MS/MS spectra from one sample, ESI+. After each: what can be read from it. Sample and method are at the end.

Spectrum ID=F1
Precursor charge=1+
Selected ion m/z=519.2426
- {71.0499, 1}
- {95.0861, 3} C7H11+
- {109.1014, 10} C8H13+
- {119.0855, 7} C9H11+
- {121.1015, 2}
- {133.1010, 3} C10H13+
- {135.1169, 16} C10H15+
- {137.0955, 1}
- {144.9388, 1}
- {151.1485, 2}
- {153.1279, 1}
- {175.1483, 13} C13H19+
- {193.1586, 24} C13H21O+
- {211.1692, 50} C13H23O2+
- {267.1677, 1}
- {310.9482, 2}
- {489.1443, 1}
- {519.2414, 100} C24H39O12+ (precursor)
//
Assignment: C24H39O12+; most likely C24H38O12 as [M+H]+. No structure assigned. Class: Fatty Acyls. Observed at 279 s.

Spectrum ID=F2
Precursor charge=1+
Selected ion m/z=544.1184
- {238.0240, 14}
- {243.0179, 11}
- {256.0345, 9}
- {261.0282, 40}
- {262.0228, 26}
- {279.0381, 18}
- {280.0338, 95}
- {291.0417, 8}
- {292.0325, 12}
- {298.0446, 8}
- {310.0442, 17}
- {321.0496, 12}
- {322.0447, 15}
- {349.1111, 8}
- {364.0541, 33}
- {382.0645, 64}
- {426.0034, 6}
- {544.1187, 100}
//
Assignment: Losses from the precursor: C6H10O5 to 382.0645, C6H12O6 to 364.0541. Ranked ion formulas (unconfirmed): C17H27N3O15P+ 0.39. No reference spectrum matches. Observed at 114 s.

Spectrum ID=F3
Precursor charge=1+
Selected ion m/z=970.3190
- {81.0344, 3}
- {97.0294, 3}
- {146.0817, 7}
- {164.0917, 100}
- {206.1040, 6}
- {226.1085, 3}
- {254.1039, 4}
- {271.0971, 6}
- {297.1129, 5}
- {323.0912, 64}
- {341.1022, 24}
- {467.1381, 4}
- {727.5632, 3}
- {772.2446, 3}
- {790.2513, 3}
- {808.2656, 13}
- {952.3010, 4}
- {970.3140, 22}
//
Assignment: Losses from the precursor: C6H10O5 to 808.2656. Small ions: 146.0817 C6H12NO3+. No formula scored well. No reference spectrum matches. Observed at 220 s.

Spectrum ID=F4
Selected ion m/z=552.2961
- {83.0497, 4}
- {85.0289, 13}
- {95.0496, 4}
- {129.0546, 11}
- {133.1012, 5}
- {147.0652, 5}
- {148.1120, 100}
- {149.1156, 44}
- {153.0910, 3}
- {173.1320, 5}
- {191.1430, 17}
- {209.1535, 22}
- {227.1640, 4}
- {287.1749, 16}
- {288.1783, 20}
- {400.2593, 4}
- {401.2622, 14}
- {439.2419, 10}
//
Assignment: Small ions: 173.1320 C13H17+, 148.1120 C10H14N+, 85.0289 C4H5O2+. No formula scored well. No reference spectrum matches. Observed at 238 s.

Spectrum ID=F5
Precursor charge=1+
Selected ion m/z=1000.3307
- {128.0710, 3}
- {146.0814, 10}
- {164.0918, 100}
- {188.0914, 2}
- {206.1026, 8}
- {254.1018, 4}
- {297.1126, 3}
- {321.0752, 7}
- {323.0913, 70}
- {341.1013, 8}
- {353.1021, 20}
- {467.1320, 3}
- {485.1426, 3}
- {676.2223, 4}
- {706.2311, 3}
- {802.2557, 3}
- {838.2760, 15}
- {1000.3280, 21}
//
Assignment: Losses from the precursor: C6H10O5 to 838.2760. Small ions: 146.0814 C6H12NO3+. No formula scored well. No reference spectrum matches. Observed at 116 s.

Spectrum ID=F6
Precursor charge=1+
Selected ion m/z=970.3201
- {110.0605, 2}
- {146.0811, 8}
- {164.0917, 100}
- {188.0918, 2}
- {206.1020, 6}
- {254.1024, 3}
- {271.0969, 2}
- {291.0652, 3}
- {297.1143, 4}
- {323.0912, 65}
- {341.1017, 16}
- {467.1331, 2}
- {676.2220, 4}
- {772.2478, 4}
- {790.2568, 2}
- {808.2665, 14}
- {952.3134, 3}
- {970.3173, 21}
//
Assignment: Losses from the precursor: C6H10O5 to 808.2665. Small ions: 146.0811 C6H12NO3+. No formula scored well. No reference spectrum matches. Observed at 116 s.

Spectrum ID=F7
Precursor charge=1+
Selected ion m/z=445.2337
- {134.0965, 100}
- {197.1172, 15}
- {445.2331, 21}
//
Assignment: Ranked ion formulas (unconfirmed): C24H33N2O6+ 0.59. If right, neutral C24H32N2O6, [M+H]+. If C24H33N2O6+: main product ions: 197.1172 C11H17O3+, 134.0965 C9H12N+. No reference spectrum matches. Observed at 268 s.

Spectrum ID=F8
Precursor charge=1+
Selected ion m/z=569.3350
- {86.0973, 11} C5H12N+
- {131.0498, 4}
- {131.1182, 6} C6H15N2O+
- {148.1121, 100} C10H14N+
- {176.1156, 3}
- {192.1019, 31} C11H14NO2+
- {214.0513, 3}
- {244.1334, 4}
- {248.1527, 3}
- {249.1603, 8}
- {261.1595, 15} C15H21N2O2+
- {315.2096, 3}
- {490.2724, 11}
- {508.2842, 8}
- {569.3337, 32} C29H46N4NaO6+ (precursor)
//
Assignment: Best ion formula, uncertain: C29H46N4NaO6+. This ion alone may not settle the call. Observed at 306 s.

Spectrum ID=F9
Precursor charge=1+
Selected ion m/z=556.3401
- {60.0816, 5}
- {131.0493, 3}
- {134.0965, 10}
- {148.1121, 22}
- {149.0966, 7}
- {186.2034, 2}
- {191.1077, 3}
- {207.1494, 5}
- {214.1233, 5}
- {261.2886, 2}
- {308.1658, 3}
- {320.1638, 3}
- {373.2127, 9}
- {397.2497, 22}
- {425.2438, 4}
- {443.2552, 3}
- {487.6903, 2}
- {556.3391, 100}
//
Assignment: Small ions: 149.0966 C10H13O+, 148.1121 C10H14N+, 134.0965 C9H12N+, 60.0816 C3H10N+. No formula scored well. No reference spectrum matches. Observed at 323 s.

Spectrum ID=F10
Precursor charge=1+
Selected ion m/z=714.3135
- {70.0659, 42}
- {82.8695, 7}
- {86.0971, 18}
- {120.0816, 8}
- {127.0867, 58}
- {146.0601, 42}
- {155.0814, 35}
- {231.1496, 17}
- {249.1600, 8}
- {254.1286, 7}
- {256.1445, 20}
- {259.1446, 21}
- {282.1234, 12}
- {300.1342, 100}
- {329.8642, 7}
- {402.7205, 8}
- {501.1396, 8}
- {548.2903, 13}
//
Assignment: Small ions: 127.0867 C6H11N2O+, 120.0816 C8H10N+, 86.0971 C5H12N+, 70.0659 C4H8N+. No formula scored well. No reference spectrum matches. Observed at 310 s.

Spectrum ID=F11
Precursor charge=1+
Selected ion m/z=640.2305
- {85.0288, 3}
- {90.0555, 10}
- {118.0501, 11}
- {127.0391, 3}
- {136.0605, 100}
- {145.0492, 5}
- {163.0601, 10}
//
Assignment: Ranked ion formulas (unconfirmed): C22H42NO20+ 0.89. If C22H42NO20+: main product ions: 163.0601 C6H11O5+, 145.0492 C6H9O4+, 136.0605 C4H10NO4+, 118.0501 C4H8NO3+, 90.0555 C3H8NO2+. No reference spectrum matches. Observed at 111 s.

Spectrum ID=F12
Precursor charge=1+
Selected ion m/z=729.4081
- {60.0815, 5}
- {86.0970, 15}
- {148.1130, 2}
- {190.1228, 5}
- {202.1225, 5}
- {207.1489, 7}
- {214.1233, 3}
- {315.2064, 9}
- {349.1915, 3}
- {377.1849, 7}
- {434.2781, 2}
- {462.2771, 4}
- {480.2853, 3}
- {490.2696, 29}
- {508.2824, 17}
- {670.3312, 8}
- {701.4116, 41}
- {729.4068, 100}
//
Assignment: Losses from the precursor: CO to 701.4116. Small ions: 148.1130 C10H14N+, 86.0970 C5H12N+, 60.0815 C3H10N+. No formula scored well. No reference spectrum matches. Observed at 271 s.

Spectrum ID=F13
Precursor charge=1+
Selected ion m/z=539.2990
- {86.0970, 7} C5H12N+
- {110.0715, 14} C5H8N3+
- {152.0819, 48} C7H10N3O+
- {180.0767, 100} C8H10N3O2+
- {197.1031, 5} C8H13N4O2+
- {202.1230, 6} C13H16NO+
- {291.1451, 33} C14H19N4O3+
- {315.2076, 8} C19H27N2O2+
- {332.2327, 4} C19H30N3O2+
- {376.2333, 2}
- {404.2296, 4} C20H30N5O4+
- {426.2150, 7} C22H28N5O4+
- {511.3011, 2}
- {539.2980, 21} C28H39N6O5+ (precursor)
//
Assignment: Best ion formula, uncertain: C28H39N6O5+. Class: Carboxylic acids and derivatives. Observed at 283 s.

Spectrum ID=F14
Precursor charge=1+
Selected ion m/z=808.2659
- {115.0394, 2}
- {146.0809, 5} C6H12NO3+
- {164.0918, 100} C6H14NO4+
- {188.0914, 3}
- {206.1024, 7} C8H16NO5+
- {254.1017, 3}
- {271.0966, 4}
- {291.0663, 5} C18H11O4+
- {297.1142, 4}
- {323.0910, 48}
- {341.1017, 13}
- {377.4454, 2}
- {455.0673, 2}
- {467.1326, 3}
- {531.5343, 2}
- {808.2640, 11} C35H47NNaO19+ (precursor)
//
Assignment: Best ion formula, uncertain: C35H47NNaO19+. This ion alone may not settle the call. Observed at 227 s.

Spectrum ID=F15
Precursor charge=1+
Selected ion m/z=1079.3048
- {145.0284, 8} C9H5O2+
- {177.0546, 100} C10H9O3+
- {321.0983, 3}
- {325.0707, 7} C18H13O6+
- {337.0708, 3}
- {339.1063, 3}
- {355.0822, 7} C19H15O7+
- {379.0829, 9} C21H15O7+
- {391.0802, 7} C22H15O7+
- {409.0912, 19} C22H17O8+
- {427.1023, 22} C22H19O9+
- {511.1216, 3}
- {603.1486, 5} C32H27O12+
- {633.1562, 2}
- {657.1603, 3}
- {669.1618, 2}
- {687.1690, 4} C36H31O14+
//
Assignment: C52H55O25+; most likely C52H54O25 as [M+H]+. No structure assigned. Class: Flavonoids. Observed at 297 s.

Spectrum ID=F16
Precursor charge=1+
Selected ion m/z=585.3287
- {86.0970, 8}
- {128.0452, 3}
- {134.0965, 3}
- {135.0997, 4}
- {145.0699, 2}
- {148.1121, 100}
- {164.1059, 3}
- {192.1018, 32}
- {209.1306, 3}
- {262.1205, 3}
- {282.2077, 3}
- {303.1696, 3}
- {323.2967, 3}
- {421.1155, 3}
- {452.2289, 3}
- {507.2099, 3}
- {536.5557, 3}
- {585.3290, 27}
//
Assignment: Small ions: 148.1121 C10H14N+, 86.0970 C5H12N+. No formula scored well. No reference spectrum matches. Observed at 276 s.

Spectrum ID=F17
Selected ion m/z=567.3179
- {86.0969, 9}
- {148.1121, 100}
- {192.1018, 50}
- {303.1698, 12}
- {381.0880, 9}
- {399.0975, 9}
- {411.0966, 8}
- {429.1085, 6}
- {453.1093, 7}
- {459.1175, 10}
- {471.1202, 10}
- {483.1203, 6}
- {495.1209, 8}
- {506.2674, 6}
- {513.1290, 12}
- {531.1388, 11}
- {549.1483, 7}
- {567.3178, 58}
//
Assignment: Small ions: 148.1121 C10H14N+, 86.0969 C5H12N+. No formula scored well. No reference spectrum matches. Observed at 252 s.

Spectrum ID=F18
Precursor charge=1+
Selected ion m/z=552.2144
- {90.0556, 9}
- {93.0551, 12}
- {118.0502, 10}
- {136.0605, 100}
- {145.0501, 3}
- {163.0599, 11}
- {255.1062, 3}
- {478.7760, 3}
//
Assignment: Ranked ion formulas (unconfirmed): C19H38NO17+ 0.61. If C19H38NO17+: main product ions: 163.0599 C6H11O5+, 93.0551 C3H9O3+. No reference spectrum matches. Observed at 111 s.

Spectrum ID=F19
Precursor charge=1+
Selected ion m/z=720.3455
- {73.0291, 6} C3H5O2+
- {85.0289, 19} C4H5O2+
- {103.0393, 23} C4H7O3+
- {127.0392, 45} C6H7O3+
- {145.0496, 37} C6H9O4+
- {149.0605, 9} C9H9O2+
- {163.0613, 24}
- {163.0738, 8}
- {187.0753, 8} C12H11O2+
- {281.1541, 12} C19H21O2+
- {299.1638, 19} C19H23O3+
- {307.1009, 6} C12H19O9+
- {317.1747, 100} C19H25O4+
- {335.1844, 26} C19H27O5+
- {343.1904, 16} C21H27O4+
- {359.1493, 11} C20H23O6+
- {361.2009, 7} C21H29O5+
- {391.2926, 6}
//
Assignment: Best ion formula, uncertain: C33H54NO16+. Observed at 271 s.

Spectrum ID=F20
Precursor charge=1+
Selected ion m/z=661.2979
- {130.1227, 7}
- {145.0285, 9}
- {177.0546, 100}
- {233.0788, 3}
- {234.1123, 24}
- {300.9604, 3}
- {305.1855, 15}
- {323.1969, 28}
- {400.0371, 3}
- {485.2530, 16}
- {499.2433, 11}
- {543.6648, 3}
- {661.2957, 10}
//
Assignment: Losses from the precursor: C6H10O5 to 499.2433. Ranked ion formulas (unconfirmed): C33H45N2O12+ 0.19. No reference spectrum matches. Observed at 270 s.

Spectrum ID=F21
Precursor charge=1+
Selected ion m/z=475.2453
- {148.1120, 100} C10H14N+
- {192.1018, 24} C11H14NO2+
- {203.1064, 2}
- {475.2437, 29} C26H31N6O3+ (precursor)
//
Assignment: Best ion formula, uncertain: C26H31N6O3+. Observed at 289 s.

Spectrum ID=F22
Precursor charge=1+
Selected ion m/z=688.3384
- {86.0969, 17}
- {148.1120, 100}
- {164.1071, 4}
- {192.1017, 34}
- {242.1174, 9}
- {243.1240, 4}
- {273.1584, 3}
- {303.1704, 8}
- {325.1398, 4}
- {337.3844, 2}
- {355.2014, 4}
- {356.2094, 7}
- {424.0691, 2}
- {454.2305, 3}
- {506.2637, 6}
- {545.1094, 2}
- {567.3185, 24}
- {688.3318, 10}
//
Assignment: Small ions: 148.1120 C10H14N+, 86.0969 C5H12N+. No formula scored well. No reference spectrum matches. Observed at 251 s.

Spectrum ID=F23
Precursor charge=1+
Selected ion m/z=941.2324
- {377.0842, 35} C16H18NaO9+
- {449.0851, 4}
- {457.3367, 4}
- {467.0966, 11}
- {479.0981, 5} C25H19O10+
- {497.1071, 4}
- {527.1198, 8}
- {533.1115, 4}
- {551.1161, 13}
- {569.1262, 64}
- {569.2128, 4} C32H34NaO8+
- {587.1362, 100} C26H28NaO14+
- {695.9329, 3}
//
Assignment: C42H46NaO23+; most likely C42H46O23 as [M+Na]+. No structure assigned. Class: Flavonoids. Observed at 225 s.

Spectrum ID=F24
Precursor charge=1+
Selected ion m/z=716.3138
- {71.0500, 6} C4H7O+
- {85.0292, 14} C4H5O2+
- {129.0554, 15} C6H9O3+
- {164.0932, 5}
- {167.0707, 12} C9H11O3+
- {177.0911, 7} C11H13O2+
- {181.0852, 20} C10H13O3+
- {189.0916, 16} C12H13O2+
- {219.1029, 8} C13H15O3+
- {285.1127, 7} C17H17O4+
- {311.1272, 5} C19H19O4+
- {317.1391, 19} C18H21O5+
- {331.1528, 6} C19H23O5+
- {343.1559, 20} C20H23O5+
- {361.1643, 100} C20H25O6+
- {361.2050, 6}
- {523.9047, 5}
- {716.3152, 7} C33H50NO16+ (precursor)
//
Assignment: Best ion formula, uncertain: C33H50NO16+. Observed at 259 s.

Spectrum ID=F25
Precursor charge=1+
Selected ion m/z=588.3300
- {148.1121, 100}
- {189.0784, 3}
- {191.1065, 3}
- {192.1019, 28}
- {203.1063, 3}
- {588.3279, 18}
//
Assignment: Ranked ion formulas (unconfirmed): C29H51NO9P+ 0.66. If right, neutral C29H50NO9P, [M+H]+. If C29H51NO9P+: peaks explained: 192.1019 C11H14NO2+, 148.1121 C10H14N+. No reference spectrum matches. Observed at 322 s.

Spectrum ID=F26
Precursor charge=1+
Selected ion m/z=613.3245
- {86.0970, 19} C5H12N+
- {131.0495, 3}
- {132.0531, 11}
- {148.1121, 100} C10H14N+
- {164.1074, 4}
- {188.1158, 8}
- {192.1019, 32} C11H14NO2+
- {216.1382, 6} C14H18NO+
- {293.1499, 4} C15H21N2O4+
- {311.1599, 3}
- {323.1604, 6} C16H23N2O5+
- {490.2705, 2}
- {534.2603, 2}
- {552.2700, 8} C30H38N3O7+ (C2H7NO lost)
- {613.3221, 17} C32H45N4O8+ (precursor)
//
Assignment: Best ion formula, uncertain: C32H45N4O8+. Class: Carboxylic acids and derivatives. Observed at 295 s.

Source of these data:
Sample origin: Aglaonema commutatum
Instrument: Orbitrap Fusion
Study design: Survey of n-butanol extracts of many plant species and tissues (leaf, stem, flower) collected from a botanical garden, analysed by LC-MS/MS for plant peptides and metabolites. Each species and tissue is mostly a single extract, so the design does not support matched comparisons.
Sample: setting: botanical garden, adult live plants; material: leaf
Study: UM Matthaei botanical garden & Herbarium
